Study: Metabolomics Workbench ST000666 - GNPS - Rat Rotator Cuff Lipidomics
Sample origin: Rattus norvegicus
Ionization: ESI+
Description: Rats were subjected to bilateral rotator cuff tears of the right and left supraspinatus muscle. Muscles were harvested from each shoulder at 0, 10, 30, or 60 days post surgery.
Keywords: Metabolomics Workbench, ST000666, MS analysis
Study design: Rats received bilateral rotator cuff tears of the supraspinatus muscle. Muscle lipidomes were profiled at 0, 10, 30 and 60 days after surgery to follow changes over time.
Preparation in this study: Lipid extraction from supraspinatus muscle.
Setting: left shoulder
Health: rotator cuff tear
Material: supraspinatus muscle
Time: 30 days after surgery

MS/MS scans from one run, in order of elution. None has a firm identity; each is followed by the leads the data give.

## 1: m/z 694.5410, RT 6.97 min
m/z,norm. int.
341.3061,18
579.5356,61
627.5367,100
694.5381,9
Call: Best ion formula, uncertain: C37H77NO8P+.

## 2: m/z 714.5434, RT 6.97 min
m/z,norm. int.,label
325.2734,11,C20H37O3+
337.2739,29,C21H37O3+
339.2888,13,C21H39O3+
341.3026,3,
376.2605,6,C19H39NO4P+
378.2773,12,C19H41NO4P+
390.2782,6,
551.5042,2,
573.5214,12,
579.5339,100,C37H71O4+ (C3H6NO3P lost)
627.5351,40,
694.5396,12,
696.5349,2,
714.5452,91,C40H77NO7P+ (precursor)
Call: Likely formula C40H76NO7P ([M+H]+, ion C40H77NO7P+). Likely class: Glycerophospholipids. This scan alone may not settle the call.

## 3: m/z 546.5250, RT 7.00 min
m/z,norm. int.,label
250.2531,9,C17H32N+
262.2533,71,C18H32N+
264.2684,8,C18H34N+
280.2649,17,C18H34NO+
282.2828,2,
284.2922,3,
516.5304,2,
528.4991,3,
528.5254,8,
528.5413,1,
546.5269,100,C36H68NO2+ (precursor)
Call: Tentatively the lipid Cer 36:2;O2 (C36H69NO3, [M+H-H2O]+).

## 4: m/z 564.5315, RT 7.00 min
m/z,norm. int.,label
250.2530,7,C17H32N+
262.2534,69,C18H32N+
264.2705,11,
280.2632,9,C18H34NO+
528.5131,9,C36H66NO+ (2 H2O lost)
546.5246,100,C36H68NO2+ (H2O lost)
564.5357,10,C36H70NO3+ (precursor)
Call: Tentatively the lipid Cer 36:2;O2 (C36H69NO3, [M+H]+).

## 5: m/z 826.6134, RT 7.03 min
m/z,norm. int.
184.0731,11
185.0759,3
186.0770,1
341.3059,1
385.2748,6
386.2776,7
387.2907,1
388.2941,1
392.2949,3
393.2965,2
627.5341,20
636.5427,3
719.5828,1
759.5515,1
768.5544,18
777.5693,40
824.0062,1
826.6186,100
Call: Best ion formula, uncertain: C47H87NO8P+.

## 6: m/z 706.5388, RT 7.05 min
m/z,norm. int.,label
257.2485,3,
266.2837,6,C18H36N+
279.2685,3,
285.2429,6,C17H33O3+
313.2750,85,C19H37O3+
364.2623,35,
392.2957,2,
438.3061,3,
535.5072,15,C35H67O3+ (C3H10NO5P lost)
565.5184,4,C36H69O4+ (C2H8NO4P lost)
616.1772,3,
653.5526,22,
658.5278,3,
676.5277,100,C37H75NO7P+ (CH2O lost)
706.5419,13,C38H77NO8P+ (precursor)
Call: Best ion formula, uncertain: C38H77NO8P+. Likely class: Glycerophospholipids.

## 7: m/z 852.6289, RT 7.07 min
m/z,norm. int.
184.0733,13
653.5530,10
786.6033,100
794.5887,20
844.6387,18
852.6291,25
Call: Tentatively the lipid PC 40:6 (C48H84NO8P, [M+NH4]+). What was isolated is the M+1 isotope of that ion.

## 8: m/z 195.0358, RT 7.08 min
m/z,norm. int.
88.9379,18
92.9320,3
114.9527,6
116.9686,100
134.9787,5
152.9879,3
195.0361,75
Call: Likely inorganic or metal-containing ion.

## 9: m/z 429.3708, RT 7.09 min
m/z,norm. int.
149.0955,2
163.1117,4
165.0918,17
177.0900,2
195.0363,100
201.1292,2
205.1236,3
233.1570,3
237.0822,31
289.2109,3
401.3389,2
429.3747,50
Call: Ion formula C29H49O2+; adduct and structure open. This scan alone may not settle the call. Much of the strong signal is not assigned to this ion.

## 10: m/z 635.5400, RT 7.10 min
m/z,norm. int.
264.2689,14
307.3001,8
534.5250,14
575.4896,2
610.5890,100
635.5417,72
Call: Likely inorganic or metal-containing ion.

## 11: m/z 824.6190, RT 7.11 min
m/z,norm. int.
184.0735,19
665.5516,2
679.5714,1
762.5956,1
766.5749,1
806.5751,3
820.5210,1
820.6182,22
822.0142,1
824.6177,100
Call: Ion formula C47H87NO8P+; adduct and structure open.

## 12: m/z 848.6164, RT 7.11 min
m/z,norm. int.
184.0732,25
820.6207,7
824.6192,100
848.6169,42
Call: Best ion formula, uncertain: C49H87NO8P+.

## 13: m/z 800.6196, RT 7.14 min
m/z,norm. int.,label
184.0732,17,C5H15NO4P+
294.3165,3,C20H40N+
307.3004,1,C21H39O+
385.2744,15,C25H37O3+
392.2938,6,
635.5405,1,
659.5294,1,
740.4886,1,
757.5050,2,
798.0887,1,
800.6140,100,C45H87NO8P+ (precursor)
Call: Best ion formula, uncertain: C45H87NO8P+. This scan alone may not settle the call.

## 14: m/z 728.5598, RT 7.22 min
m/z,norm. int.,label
265.2531,2,
292.3002,4,C20H38N+
305.2840,3,
337.2746,3,
339.2894,98,C21H39O3+
390.2774,63,
462.2990,8,C23H45NO6P+
464.3139,2,
587.5408,36,C39H71O3+ (C2H8NO4P lost)
710.5498,6,C41H77NO6P+ (H2O lost)
726.2579,3,
728.5593,100,C41H79NO7P+ (precursor)
Call: Tentatively the lipid PE O-36:3 (C41H78NO7P, [M+H]+).

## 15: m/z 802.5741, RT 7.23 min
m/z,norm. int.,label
184.0731,65,C5H15NO4P+
185.0753,12,
186.0771,4,
385.2737,38,
418.3084,19,C22H45NO4P+
508.2822,2,
653.5524,94,C43H73O4+ (C4H8NO3P lost)
661.5549,10,
744.5898,9,
794.6033,100,
Call: Best ion formula, uncertain: C47H81NO7P+. Likely class: Glycerophospholipids.

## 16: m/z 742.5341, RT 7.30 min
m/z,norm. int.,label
253.2545,2,
579.5364,100,C37H71O4+ (C2H7NNaO4P lost)
720.5529,12,
742.5378,21,C39H78NNaO8P+ (precursor)
Call: Best ion formula, uncertain: C39H78NNaO8P+. Likely class: Glycerophospholipids. This scan alone may not settle the call.

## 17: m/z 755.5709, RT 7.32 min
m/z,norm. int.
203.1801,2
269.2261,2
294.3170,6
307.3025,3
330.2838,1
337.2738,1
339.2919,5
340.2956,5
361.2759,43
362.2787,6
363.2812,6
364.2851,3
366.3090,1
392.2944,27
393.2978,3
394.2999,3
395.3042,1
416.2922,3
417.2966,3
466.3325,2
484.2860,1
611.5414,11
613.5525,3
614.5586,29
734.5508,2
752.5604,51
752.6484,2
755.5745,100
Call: Best ion formula, uncertain: C42H80N2O7P+.

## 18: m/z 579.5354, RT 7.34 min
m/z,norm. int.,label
57.0741,1,
85.1037,1,
95.0866,1,
211.2069,1,
229.2181,1,
239.2371,1,
253.2537,2,C17H33O+
285.2431,18,C17H33O3+
313.2743,20,C19H37O3+
341.3072,2,C21H41O3+
510.3034,9,
523.4718,31,C33H63O4+ (C4H8 lost)
541.4801,2,
558.5151,7,
577.7173,1,
579.5349,100,C37H71O4+ (precursor)
Call: Best ion formula, uncertain: C37H71O4+.

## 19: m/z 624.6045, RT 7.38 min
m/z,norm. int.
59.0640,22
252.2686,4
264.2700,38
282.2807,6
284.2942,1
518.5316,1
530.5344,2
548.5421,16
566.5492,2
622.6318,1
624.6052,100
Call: Likely inorganic or metal-containing ion. This scan alone may not settle the call.
